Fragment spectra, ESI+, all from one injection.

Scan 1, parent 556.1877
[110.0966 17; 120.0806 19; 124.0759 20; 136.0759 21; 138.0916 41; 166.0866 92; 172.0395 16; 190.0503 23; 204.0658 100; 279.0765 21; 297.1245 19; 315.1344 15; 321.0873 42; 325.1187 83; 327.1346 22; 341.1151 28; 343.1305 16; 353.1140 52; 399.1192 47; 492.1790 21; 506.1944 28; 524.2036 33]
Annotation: By mass alone: 138.0916 C8H12NO+, 136.0759 C8H10NO+, 124.0759 C7H10NO+, 120.0806 C8H10N+, 110.0966 C7H12N+. Often a marker: 136.0759 (tyrosine immonium), 120.0806 (phenylalanine immonium); isomers are possible. Ranked ion formulas (unconfirmed): C34H26N3O5+ 0.10. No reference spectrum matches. Retention time: 162 s.

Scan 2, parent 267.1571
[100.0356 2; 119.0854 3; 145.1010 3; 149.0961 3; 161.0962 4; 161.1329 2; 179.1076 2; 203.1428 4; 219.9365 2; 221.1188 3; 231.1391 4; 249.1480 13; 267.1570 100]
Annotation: Tentative composition C13H24NaO4+. The call may need more than this one scan. Retention time: 145 s.

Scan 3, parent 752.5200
[79.0546 17 C6H7+; 81.0701 22 C6H9+; 91.0543 14 C7H7+; 93.0700 30 C7H9+; 95.0857 22 C7H11+; 105.0700 8 C8H9+; 107.0856 15 C8H11+; 109.1014 8 C8H13+; 113.0002 5 CH6O4P+; 121.1012 20 C9H13+; 131.0852 5 C10H11+; 133.1013 7 C10H13+; 135.1169 8 C10H15+; 145.1026 5; 161.1329 4; 169.0260 7 C4H10O5P+; 175.1494 4; 317.2473 4 C21H33O2+; 335.2572 5 C21H35O3+; 464.4943 4; 595.4727 100; 623.5118 5]
Annotation: [M+NH4]+ of C42H71O8P; a weak lead is CCC=CCC=CCC=CCC=CCCCCC(=O)OC(COC(=O)CCCCCCCC=CCC=CCCCCCC)COP(=O)(O)OCC or something close to it. Estimated probability 0.52. Retention time: 360 s.

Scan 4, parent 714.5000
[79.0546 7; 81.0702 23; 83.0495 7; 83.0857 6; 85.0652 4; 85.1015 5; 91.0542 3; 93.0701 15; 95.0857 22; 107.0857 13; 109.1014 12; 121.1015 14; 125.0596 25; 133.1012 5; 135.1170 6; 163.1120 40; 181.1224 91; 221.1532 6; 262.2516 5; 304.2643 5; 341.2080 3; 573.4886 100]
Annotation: By mass alone: 163.1120 C11H15O+, 135.1170 C10H15+, 121.1015 C9H13+, 109.1014 C8H13+, 107.0857 C8H11+, 95.0857 C7H11+, 93.0701 C7H9+, 85.1015 C6H13+, 83.0857 C6H11+, 83.0495 C5H7O+, 81.0702 C6H9+, 79.0546 C6H7+. No formula scored well. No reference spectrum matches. Retention time: 305 s.

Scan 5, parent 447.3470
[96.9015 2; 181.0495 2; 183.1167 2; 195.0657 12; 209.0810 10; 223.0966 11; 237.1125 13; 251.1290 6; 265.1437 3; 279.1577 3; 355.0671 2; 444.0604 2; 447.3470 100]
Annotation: Ranked ion formulas (unconfirmed): C28H47O4+ 0.88. Under C28H47O4+: fragment formulas: 265.1437 C15H21O4+, 251.1290 C14H19O4+, 237.1125 C13H17O4+, 223.0966 C12H15O4+, 209.0810 C11H13O4+, 195.0657 C10H11O4+, 183.1167 C14H15+, 181.0495 C9H9O4+. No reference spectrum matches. Retention time: 407 s.

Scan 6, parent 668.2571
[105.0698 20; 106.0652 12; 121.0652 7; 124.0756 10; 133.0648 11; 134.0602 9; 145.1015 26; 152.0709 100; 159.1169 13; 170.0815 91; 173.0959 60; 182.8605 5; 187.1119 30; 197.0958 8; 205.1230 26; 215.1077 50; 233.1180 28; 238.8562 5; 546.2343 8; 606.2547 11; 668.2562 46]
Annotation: By mass alone: 170.0815 C8H12NO3+, 159.1169 C12H15+, 152.0709 C8H10NO2+, 145.1015 C11H13+, 121.0652 C8H9O+, 106.0652 C7H8N+, 105.0698 C8H9+. Ranked ion formulas (unconfirmed): C31H42NO15+ 0.49. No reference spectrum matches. Retention time: 174 s.

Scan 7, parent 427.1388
[81.0338 85 C5H5O+; 83.0495 27 C5H7O+; 85.0286 35 C4H5O2+; 87.0076 8 C3H3O3+; 91.0545 22 C7H7+; 93.0017 5; 97.0288 10 C5H5O2+; 99.0440 9 C5H7O2+; 105.0339 51 C7H5O+; 109.0285 8 C6H5O2+; 111.0440 65 C6H7O2+; 127.0392 35 C6H7O3+; 145.0498 7 C6H9O4+; 167.0860 100 C13H11+; 179.0860 20 C14H11+; 197.0962 44 C14H13O+; 208.1620 6; 231.0495 9 C9H11O7+; 241.2562 6; 250.2543 6; 320.3105 6; 427.1380 8 precursor]
Annotation: Tentative composition C23H23O8+. Estimated probability 0.51. Retention time: 184 s.

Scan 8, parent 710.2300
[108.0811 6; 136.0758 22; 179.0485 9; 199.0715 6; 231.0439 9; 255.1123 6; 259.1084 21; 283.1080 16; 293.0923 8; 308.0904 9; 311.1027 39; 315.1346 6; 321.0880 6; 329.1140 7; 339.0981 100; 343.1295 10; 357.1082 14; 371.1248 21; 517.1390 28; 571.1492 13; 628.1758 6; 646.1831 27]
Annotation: By mass alone: 136.0758 C8H10NO+, 108.0811 C7H10N+. Often a marker: 136.0758 (tyrosine immonium); isomers are possible. No formula scored well. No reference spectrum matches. Retention time: 147 s.

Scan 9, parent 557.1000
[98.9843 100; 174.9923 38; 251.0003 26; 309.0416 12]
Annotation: Ranked ion formulas (unconfirmed): C16H27N2NaO16P+ 0.12. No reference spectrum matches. Retention time: 195 s.

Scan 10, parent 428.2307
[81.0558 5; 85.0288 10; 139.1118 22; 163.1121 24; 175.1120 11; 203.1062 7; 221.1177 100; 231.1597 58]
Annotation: By mass alone: 163.1121 C11H15O+, 139.1118 C9H15O+, 85.0288 C4H5O2+. No formula scored well. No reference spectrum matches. Retention time: 141 s.

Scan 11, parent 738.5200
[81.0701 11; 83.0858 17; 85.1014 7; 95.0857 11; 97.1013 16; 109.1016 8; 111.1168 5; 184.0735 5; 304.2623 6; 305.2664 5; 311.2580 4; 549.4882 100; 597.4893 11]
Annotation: By mass alone: 109.1016 C8H13+, 97.1013 C7H13+, 95.0857 C7H11+, 85.1014 C6H13+, 83.0858 C6H11+, 81.0701 C6H9+. No formula scored well. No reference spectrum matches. Retention time: 320 s.

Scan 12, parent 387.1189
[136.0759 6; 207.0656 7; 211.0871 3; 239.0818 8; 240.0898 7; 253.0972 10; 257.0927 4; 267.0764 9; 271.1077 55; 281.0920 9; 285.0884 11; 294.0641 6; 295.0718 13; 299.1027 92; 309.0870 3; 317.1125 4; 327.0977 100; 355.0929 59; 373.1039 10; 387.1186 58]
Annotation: Precursor loses CH4O to 355.0929, C2H4O2 to 327.0977. Ranked ion formulas (unconfirmed): C19H19N2O7+ 0.77. Top candidate: [M+H]+ of C19H18N2O7. Under C19H19N2O7+: fragments: 373.1039 C18H17N2O7+, 355.0929 C18H15N2O6+, 327.0977 C17H15N2O5+, 299.1027 C16H15N2O4+, 295.0718 C16H11N2O4+, 285.0884 C15H13N2O4+, 281.0920 C16H13N2O3+, 271.1077 C15H15N2O3+, 267.0764 C15H11N2O3+, 253.0972 C15H13N2O2+, 239.0818 C14H11N2O2+, 207.0656 C11H11O4+, 136.0759 C8H10NO+. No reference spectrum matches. Retention time: 177 s.

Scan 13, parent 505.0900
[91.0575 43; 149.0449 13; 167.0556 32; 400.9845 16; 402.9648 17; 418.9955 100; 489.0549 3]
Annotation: No formula scored well. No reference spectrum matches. Retention time: 311 s.

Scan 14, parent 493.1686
[89.1017 3; 118.0484 3; 163.0377 5 C7H8NaO3+; 179.1452 3; 208.8158 3; 274.2990 3; 407.1707 7 C21H27O8+; 449.1792 47 C21H30NaO9+; 472.6754 3; 493.1684 100 precursor]
Annotation: The ion is C22H30NaO11+. This scan alone may not settle the call. Estimated probability 0.96. Retention time: 159 s.

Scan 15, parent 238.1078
[91.9657 4; 112.0394 4; 121.0887 10; 122.0966 26 C8H12N+; 132.0811 8 C9H10N+; 140.8553 5; 146.0969 8 C10H12N+; 149.0836 21 C9H11NO+•; 150.0914 49 C9H12NO+; 154.0503 31 C7H8NO3+; 164.1072 70 C10H14NO+; 174.9877 5; 177.1275 6; 178.0865 24 C10H12NO2+; 192.1021 100 C11H14NO2+; 192.1385 29; 199.9328 5; 210.1130 33 C11H16NO3+; 220.0976 22 C12H14NO3+; 220.1335 65; 221.1192 6; 238.1080 66 precursor]
Annotation: C12H16NO4+; most likely C12H15NO4 as [M+H]+. No structure assigned. Estimated probability 0.84. Retention time: 156 s.

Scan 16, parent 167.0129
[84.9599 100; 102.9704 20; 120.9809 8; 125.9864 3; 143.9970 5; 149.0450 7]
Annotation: Likely inorganic or metal-containing ion. Estimated probability 0.80. Retention time: 144 s.

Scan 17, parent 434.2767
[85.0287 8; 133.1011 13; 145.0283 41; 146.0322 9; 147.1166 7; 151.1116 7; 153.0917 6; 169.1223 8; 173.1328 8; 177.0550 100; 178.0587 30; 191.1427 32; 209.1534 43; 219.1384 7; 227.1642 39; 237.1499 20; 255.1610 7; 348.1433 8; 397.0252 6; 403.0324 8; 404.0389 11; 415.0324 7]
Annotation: By mass alone: 173.1328 C13H17+, 153.0917 C9H13O2+, 147.1166 C11H15+, 133.1011 C10H13+, 85.0287 C4H5O2+. No formula scored well. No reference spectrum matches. Retention time: 146 s.

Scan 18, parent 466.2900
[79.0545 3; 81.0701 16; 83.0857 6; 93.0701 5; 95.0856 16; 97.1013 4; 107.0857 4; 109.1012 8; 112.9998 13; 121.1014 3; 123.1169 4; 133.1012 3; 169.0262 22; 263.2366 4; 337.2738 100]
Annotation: By mass alone: 109.1012 C8H13+, 95.0856 C7H11+, 83.0857 C6H11+, 81.0701 C6H9+. No formula scored well. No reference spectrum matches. Retention time: 309 s.

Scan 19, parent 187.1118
[81.0707 3 C6H9+; 83.0856 6 C6H11+; 88.0218 43; 93.0702 7 C7H9+; 105.0337 43 C7H5O+; 107.0495 4 C7H7O+; 123.0807 5 C8H11O+; 131.0859 9 C10H11+; 145.0639 4; 145.1014 10 C11H13+; 159.0805 18 C11H11O+; 159.1172 19 C12H15+; 169.1019 18 C13H13+; 172.0887 5 C12H12O+•; 187.1120 100 precursor]
Annotation: Tentative composition C13H15O+. Estimated probability 0.76. Retention time: 202 s.

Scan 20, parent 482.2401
[85.0286 4; 97.0286 4; 107.0857 6 C8H11+; 115.0391 7 C5H7O3+; 133.0495 4 C5H9O4+; 135.1169 9 C10H15+; 160.1123 19 C11H14N+; 216.1751 100 C15H22N+; 234.1854 8 C15H24NO+; 482.2393 20 precursor]
Annotation: Tentative composition C24H36NO9+. Estimated probability 0.51. Retention time: 141 s.

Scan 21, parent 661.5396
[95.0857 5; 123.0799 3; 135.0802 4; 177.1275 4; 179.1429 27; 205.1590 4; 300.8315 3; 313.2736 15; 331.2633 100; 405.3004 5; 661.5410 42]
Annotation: Ranked ion formulas (unconfirmed): C41H73O6+ 0.54. Top candidate: [M+H]+ of C41H72O6. Under C41H73O6+: assigned ions: 405.3004 C25H41O4+, 331.2633 C22H35O2+, 313.2736 C19H37O3+, 179.1429 C12H19O+, 95.0857 C7H11+. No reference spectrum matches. Retention time: 417 s.

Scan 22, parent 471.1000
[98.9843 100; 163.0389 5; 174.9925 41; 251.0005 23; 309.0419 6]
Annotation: No formula scored well. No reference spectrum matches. Retention time: 183 s.

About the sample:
Organism: Cucumis melo (melon)
Mass spectrometer: Q Exactive
Study design: Melon leaves were inoculated with Pseudomonas chlororaphis, Bacbacillus subtilis, a triple mutant, or combinations, to see how bacterization changes the leaf metabolome. Untreated leaves serve as controls, sampled 5 days after treatment.
Sample metadata: time: 5 days; treatment: Bacillus subtilis 3610 alone; material: leaves
Project: bacterized leaves
Repository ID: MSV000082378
